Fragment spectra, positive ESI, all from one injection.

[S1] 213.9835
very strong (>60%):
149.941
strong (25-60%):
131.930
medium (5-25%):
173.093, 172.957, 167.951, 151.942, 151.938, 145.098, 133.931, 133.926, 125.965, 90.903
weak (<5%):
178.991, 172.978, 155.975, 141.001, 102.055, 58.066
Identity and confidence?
Likely inorganic or metal-containing ion. (p = 0.80). Observed at 282 s.

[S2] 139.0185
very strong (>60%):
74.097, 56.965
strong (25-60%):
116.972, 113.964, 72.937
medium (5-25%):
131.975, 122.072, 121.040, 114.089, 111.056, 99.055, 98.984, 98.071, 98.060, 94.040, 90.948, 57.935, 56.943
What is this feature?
No confident formula. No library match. Observed at 283 s.

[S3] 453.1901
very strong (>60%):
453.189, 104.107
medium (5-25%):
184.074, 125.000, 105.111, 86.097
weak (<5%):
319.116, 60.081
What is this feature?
Formula candidates: C22H30KN4O4+ (74% of fragment height). If right, neutral C22H30N4O4, [M+K]+. Under C22H30KN4O4+: main product ions: 319.116 C13H20KN4O3+, 184.074 C7H15KNO2+, 125.000 C4H6KO2+, 104.107 C5H14NO+, 86.097 C5H12N+, 60.081 C3H10N+. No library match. Observed at 284 s.

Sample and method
Source: Mus musculus
Acquired on: Q Exactive
Preparation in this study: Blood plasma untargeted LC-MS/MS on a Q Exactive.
Sample: time: 10 weeks; material: blood plasma
Project: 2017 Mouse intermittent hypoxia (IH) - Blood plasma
